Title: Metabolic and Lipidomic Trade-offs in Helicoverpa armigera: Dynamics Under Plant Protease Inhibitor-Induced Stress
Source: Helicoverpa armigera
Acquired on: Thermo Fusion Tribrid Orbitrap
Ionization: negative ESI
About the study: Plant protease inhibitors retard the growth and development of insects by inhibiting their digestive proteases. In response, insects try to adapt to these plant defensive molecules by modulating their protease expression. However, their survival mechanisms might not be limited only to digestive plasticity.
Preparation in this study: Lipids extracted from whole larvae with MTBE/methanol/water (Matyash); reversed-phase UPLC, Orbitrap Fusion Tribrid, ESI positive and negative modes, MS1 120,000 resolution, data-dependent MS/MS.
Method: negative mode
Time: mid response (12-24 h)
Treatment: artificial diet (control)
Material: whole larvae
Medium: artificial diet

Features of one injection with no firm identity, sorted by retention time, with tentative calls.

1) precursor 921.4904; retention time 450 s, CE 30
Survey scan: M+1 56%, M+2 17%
strong (>30%): 152.996 [C3H6O5P-]
medium (5-30%): 431.223 433.238
weak (<5%): 78.959 [O3P-] 102.987 171.007 [C3H8O6P-] 277.218 [C18H29O2-] 279.234 [C18H31O2-] 401.776 406.814 499.375 508.878 524.614 731.558 773.917 905.502 921.495 [C45H79O15P2- precursor]
Tentatively CCC=CC=CC=CCCCCCCCCCC(=O)OCC(O)COP(=O)(O)OCC(O)COP(=O)(O)OCC(O)COC(=O)CCCCCCCCC=CC=CCCCCC or a related isomer (C45H80O15P2, [M-H]-). Likely class: Glycerophospholipids.
Candidates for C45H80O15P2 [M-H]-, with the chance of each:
- CCC=CC=CC=CCCCCCCCCCC(=O)OCC(O)COP(=O)(O)OCC(O)COP(=O)(O)OCC(O)COC(=O)CCCCCCCCC=CC=CCCCCC (0.42)
- other (0.58)

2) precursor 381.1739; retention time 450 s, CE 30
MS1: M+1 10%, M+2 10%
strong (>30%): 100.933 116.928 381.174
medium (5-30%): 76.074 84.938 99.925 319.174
Probably not a sample metabolite as such: chromium adduct ion, CrC18H33O5-.

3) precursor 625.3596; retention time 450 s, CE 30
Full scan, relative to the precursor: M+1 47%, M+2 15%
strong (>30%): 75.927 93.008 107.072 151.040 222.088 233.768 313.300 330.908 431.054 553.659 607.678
Ion formula probably C33H53O11-. This scan alone may not settle the call. Much of the strong signal is not assigned to this ion.

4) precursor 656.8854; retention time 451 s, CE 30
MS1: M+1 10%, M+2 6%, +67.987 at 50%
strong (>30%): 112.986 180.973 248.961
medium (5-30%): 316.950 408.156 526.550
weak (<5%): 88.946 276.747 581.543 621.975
Reads as inorganic or metal-containing ion.

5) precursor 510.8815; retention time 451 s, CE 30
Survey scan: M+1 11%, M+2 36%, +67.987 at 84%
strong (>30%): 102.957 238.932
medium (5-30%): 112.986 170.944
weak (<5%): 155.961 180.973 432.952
Reads as inorganic or metal-containing ion.

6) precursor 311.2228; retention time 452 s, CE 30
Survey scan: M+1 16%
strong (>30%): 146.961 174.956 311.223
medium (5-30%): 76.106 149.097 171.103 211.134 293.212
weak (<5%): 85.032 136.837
Ion formula probably C18H31O4-. Much of the strong signal is not assigned to this ion.

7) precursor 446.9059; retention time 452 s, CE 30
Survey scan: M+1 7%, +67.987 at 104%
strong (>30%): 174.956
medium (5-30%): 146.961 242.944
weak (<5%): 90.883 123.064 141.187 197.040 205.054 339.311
Reads as inorganic or metal-containing ion. This scan alone may not settle the call.

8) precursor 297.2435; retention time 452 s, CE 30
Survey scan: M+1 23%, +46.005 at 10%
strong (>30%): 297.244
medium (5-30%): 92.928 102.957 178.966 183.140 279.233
Ion formula probably C18H33O3-.
